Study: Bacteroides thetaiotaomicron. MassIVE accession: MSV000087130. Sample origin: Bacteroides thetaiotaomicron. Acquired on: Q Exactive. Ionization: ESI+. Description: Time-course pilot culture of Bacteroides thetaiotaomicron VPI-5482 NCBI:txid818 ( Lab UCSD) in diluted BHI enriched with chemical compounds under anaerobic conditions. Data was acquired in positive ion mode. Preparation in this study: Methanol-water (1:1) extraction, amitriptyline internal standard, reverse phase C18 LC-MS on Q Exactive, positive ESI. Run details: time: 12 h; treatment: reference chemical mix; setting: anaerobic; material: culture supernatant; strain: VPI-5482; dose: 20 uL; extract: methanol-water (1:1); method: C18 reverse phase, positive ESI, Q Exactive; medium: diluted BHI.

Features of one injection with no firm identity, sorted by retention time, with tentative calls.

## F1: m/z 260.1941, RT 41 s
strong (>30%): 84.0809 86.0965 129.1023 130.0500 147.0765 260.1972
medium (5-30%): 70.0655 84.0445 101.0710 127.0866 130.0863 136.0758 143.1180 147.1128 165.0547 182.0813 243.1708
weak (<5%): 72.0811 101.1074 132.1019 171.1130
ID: No confident formula. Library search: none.

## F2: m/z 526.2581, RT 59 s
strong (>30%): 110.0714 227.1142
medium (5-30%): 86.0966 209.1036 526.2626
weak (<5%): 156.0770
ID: Fragments with one fitting formula: 110.0714 C5H8N3+, 86.0966 C5H12N+. No confident formula. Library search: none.

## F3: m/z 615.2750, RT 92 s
strong (>30%): 70.0655 [C4H8N+] 129.1023 [C6H13N2O+] 247.1113 [C18H15O+]
medium (5-30%): 84.0809 [C5H10N+] 150.0584 181.0972 [C9H13N2O2+] 195.1128 [C10H15N2O2+] 209.0921 [C10H13N2O3+] 222.1240 [C11H16N3O2+] 240.1344 [C11H18N3O3+] 351.1667 369.1773
weak (<5%): 104.0529 133.0319 205.0975 [C11H13N2O2+]
ID: Tentative composition C27H40N6NaO9+. This ion alone may not settle the call.

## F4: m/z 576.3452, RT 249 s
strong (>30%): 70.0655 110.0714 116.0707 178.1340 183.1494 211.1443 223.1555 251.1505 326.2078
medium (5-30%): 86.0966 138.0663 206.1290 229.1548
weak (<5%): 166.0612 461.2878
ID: Fragments with one fitting formula: 138.0663 C6H8N3O+, 116.0707 C5H10NO2+, 110.0714 C5H8N3+, 86.0966 C5H12N+, 70.0655 C4H8N+. No confident formula. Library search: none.

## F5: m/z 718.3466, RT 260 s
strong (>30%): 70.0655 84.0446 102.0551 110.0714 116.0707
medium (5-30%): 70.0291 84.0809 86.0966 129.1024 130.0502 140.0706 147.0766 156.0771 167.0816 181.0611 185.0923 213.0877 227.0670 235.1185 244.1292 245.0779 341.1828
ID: Fragments with one fitting formula: 167.0816 C8H11N2O2+, 147.0766 C5H11N2O3+, 130.0502 C5H8NO3+, 129.1024 C6H13N2O+, 116.0707 C5H10NO2+, 110.0714 C5H8N3+, 102.0551 C4H8NO2+, 86.0966 C5H12N+, 84.0809 C5H10N+, 84.0446 C4H6NO+, 70.0655 C4H8N+, 70.0291 C3H4NO+. No confident formula. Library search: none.

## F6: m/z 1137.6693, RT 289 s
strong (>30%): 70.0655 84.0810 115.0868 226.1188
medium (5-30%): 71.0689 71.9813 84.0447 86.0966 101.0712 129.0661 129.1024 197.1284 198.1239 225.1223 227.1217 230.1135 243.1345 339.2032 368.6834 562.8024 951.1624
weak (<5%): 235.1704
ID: Fragments with one fitting formula: 129.1024 C6H13N2O+, 129.0661 C5H9N2O2+, 115.0868 C5H11N2O+, 101.0712 C4H9N2O+, 86.0966 C5H12N+, 84.0810 C5H10N+, 84.0447 C4H6NO+, 70.0655 C4H8N+. No confident formula. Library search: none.

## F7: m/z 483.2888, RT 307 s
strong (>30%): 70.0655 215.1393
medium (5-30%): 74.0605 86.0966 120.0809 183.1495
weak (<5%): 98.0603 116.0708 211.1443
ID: Formula candidates: C25H43N2O5S+ (94% of fragment height). Assuming C25H43N2O5S+: main product ions: 215.1393 C10H19N2O3+, 211.1443 C11H19N2O2+, 183.1495 C10H19N2O+, 120.0809 C8H10N+, 116.0708 C5H10NO2+, 98.0603 C5H8NO+, 86.0966 C5H12N+, 74.0605 C3H8NO+, 70.0655 C4H8N+. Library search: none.

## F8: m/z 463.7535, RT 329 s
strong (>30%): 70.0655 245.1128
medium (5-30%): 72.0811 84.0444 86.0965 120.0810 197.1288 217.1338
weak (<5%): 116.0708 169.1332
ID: Fragments with one fitting formula: 120.0810 C8H10N+, 86.0965 C5H12N+, 84.0444 C4H6NO+, 72.0811 C4H10N+, 70.0655 C4H8N+. No confident formula. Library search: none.
